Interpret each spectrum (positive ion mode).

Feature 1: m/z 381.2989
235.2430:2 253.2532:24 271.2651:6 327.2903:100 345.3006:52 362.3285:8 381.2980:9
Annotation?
Assigned ions: 345.3006 C20H41O4+, 327.2903 C20H39O3+, 253.2532 C17H33O+. Tentatively the lipid MG 18:0 (C21H42O4, [M+Na]+). (p = 0.54). Retention time: 183 s.

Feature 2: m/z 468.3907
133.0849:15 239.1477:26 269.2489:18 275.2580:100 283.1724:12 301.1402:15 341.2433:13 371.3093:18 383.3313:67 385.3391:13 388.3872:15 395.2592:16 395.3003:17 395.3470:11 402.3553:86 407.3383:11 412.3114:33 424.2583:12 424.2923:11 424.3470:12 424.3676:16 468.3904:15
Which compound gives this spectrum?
Tentative composition C24H54NO7+. This scan alone may not settle the call. Retention time: 181 s.

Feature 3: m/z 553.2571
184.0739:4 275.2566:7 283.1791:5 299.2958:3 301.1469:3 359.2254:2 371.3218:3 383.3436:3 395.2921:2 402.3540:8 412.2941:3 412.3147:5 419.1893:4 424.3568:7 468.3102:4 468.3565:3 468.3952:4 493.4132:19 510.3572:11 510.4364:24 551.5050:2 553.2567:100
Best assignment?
Tentative composition C33H38NaO6+. This ion alone may not settle the call. Retention time: 181 s.

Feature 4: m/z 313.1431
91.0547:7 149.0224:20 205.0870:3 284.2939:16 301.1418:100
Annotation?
Ion formula C19H21O4+; adduct and structure open. This scan alone may not settle the call. Retention time: 177 s.

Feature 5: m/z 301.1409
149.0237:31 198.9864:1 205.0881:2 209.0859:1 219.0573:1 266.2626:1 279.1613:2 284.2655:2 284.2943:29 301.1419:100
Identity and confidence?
[M+Na]+ of C16H22O4; a weak lead is Dibutyl phthalate, CCCCOC(=O)c1ccccc1C(=O)OCCCC or something close to it. Likely class: Benzene and substituted derivatives. (p = 0.63). Retention time: 177 s.
Structure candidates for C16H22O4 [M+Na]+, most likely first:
  Dibutyl phthalate, CCCCOC(=O)c1ccccc1C(=O)OCCCC: 0.36
  Diisobutyl phthalate, CC(C)COC(=O)c1ccccc1C(=O)OCC(C)C: 0.14
  Dibutyl terephthalate, CCCCOC(=O)c1ccc(C(=O)OCCCC)cc1: 0.13
  bis(2-methylpropyl) benzene-1,4-dicarboxylate, CC(C)COC(=O)c1ccc(C(=O)OCC(C)C)cc1: 0.04
  dibutyl benzene-1,3-dicarboxylate, CCCCOC(=O)c1cccc(C(=O)OCCCC)c1: 0.03
  not listed: 0.30

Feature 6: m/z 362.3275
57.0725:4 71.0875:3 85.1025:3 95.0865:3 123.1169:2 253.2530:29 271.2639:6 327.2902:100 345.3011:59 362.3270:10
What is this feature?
Precursor loses NH3 to 345.3011, H2O + NH3 to 327.2902. Peaks explained: 345.3011 C20H41O4+, 327.2902 C20H39O3+, 253.2530 C17H33O+. Likely the lipid MG 17:0 (C20H40O4, [M+NH4]+). (p = 0.83). Retention time: 183 s.

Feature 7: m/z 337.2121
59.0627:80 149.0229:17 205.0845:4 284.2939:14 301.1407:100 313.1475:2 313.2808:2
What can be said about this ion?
Reads as metal adduct ion. (p = 0.54). Retention time: 178 s.

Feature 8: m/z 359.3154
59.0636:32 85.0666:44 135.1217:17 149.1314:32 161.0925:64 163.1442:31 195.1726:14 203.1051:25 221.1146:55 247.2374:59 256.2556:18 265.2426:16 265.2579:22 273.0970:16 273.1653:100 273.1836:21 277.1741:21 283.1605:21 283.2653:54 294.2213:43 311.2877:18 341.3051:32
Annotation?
Precursor loses H2O to 341.3051. Tentative composition C21H43O4+. This scan alone may not settle the call. Much of the strong signal is not assigned to this ion. Retention time: 180 s.

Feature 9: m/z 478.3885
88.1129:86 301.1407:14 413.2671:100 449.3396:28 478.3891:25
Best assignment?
Tentative composition C29H52NO4+. This scan alone may not settle the call. Much of the strong signal is not assigned to this ion. Retention time: 178 s.

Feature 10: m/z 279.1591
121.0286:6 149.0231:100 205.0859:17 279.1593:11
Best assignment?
[M+H]+ of C16H22O4; a weak lead is Dibutyl phthalate, CCCCOC(=O)c1ccccc1C(=O)OCCCC or something close to it. Likely class: Benzene and substituted derivatives. (p = 0.52). Retention time: 177 s.
Structure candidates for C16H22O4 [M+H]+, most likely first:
  Dibutyl phthalate, CCCCOC(=O)c1ccccc1C(=O)OCCCC: 0.41
  Octyl hydrogen phthalate, CCCCCCCCOC(=O)c1ccccc1C(=O)O: 0.10
  Butyl isobutyl phthalate, CCCCOC(=O)c1ccccc1C(=O)OCC(C)C: 0.08
  not listed: 0.41

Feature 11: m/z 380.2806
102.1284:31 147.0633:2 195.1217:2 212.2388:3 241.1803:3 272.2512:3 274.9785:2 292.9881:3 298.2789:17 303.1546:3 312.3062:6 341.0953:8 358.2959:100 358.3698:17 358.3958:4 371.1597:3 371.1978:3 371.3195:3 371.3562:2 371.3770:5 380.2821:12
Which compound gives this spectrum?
Tentative composition C22H38NO4+. This scan alone may not settle the call. Much of the strong signal is not assigned to this ion. Retention time: 170 s.

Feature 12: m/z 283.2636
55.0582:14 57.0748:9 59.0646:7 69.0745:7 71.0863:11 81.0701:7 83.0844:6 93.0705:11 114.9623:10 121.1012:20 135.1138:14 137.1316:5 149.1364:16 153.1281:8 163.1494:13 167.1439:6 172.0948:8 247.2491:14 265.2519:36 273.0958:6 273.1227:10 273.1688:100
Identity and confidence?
Precursor loses H2O to 265.2519. Ion formula C18H35O2+; adduct and structure open. Much of the strong signal is not assigned to this ion. Retention time: 180 s.

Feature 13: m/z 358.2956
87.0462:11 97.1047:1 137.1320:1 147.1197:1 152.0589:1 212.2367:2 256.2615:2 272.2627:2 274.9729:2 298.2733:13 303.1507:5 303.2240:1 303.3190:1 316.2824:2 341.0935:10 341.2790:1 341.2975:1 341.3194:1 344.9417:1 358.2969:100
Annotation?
Precursor loses C2H4O2 to 298.2733, C6H10O4 to 212.2367. Tentative composition C20H40NO4+. The call may need more than this one scan. Retention time: 169 s.

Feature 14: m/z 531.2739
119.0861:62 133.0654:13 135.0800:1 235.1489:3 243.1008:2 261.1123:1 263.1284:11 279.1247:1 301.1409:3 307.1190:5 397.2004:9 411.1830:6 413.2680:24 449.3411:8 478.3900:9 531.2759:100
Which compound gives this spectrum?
Tentative composition C33H39O6+. This ion alone may not settle the call. (p = 0.65). Retention time: 178 s.

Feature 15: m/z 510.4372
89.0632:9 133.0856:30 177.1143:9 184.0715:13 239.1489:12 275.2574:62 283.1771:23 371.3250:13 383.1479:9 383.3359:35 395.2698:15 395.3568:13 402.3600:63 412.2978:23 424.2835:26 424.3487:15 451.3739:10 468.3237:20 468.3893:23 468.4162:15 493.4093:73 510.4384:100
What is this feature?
Precursor loses NH3 to 493.4093, C3H6 to 468.3893. No formula scored well. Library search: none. Retention time: 181 s.

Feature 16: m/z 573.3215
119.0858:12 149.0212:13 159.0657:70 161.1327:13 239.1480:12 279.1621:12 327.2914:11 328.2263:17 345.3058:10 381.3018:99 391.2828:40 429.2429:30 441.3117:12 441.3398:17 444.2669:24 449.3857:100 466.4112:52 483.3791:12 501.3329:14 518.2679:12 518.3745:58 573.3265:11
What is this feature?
Low-mass fragments fit 161.1327 C12H17+, 119.0858 C9H11+. No formula scored well. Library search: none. Retention time: 184 s.

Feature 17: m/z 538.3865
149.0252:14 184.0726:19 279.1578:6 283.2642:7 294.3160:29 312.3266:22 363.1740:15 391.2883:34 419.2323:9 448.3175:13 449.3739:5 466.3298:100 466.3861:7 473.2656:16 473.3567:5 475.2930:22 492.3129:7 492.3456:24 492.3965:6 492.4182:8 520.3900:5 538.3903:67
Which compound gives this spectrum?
Precursor loses C2H6O to 492.3456. Fragments: 466.3298 C23H49NO6P+, 294.3160 C20H40N+. Tentative composition C27H57NO7P+. Likely class: Glycerophospholipids. (p = 0.50). Retention time: 170 s.

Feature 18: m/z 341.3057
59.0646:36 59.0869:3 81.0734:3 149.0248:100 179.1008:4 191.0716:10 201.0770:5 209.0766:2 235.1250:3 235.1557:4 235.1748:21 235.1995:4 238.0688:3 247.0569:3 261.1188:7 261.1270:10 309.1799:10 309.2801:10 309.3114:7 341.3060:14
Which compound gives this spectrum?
Tentative composition C21H41O3+. This ion alone may not settle the call. Much of the strong signal is not assigned to this ion. Retention time: 183 s.

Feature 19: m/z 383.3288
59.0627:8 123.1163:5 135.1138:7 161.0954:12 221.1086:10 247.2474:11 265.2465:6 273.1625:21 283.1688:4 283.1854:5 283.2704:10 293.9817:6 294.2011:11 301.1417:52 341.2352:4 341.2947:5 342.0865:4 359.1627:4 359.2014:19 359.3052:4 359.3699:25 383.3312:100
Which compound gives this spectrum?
Low-mass fragments fit 123.1163 C9H15+. No formula scored well. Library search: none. Retention time: 180 s.

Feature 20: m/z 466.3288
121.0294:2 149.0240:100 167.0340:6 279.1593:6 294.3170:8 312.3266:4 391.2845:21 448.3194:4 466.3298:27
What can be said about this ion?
Fragments: 294.3170 C20H40N+, 149.0240 C8H5O3+. Likely formula C23H48NO6P ([M+H]+, ion C23H49NO6P+). (p = 0.89). Retention time: 170 s.

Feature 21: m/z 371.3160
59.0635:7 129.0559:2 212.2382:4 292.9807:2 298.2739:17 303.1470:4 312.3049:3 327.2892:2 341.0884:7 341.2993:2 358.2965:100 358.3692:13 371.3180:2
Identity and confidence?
Ion formula C22H43O4+; adduct and structure open. This scan alone may not settle the call. Much of the strong signal is not assigned to this ion. Retention time: 169 s.

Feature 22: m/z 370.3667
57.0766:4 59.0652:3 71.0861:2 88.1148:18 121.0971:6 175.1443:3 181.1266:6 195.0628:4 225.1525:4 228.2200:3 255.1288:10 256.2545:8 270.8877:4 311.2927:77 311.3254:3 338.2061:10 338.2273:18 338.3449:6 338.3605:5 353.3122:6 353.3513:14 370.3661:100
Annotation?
Precursor loses C3H9N to 311.2927. Tentative composition C23H48NO2+. This scan alone may not settle the call. Retention time: 175 s.

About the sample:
Species: Mus musculus
Genotype: wild type
Time: 1 year old
Material: retinal tissue
Title: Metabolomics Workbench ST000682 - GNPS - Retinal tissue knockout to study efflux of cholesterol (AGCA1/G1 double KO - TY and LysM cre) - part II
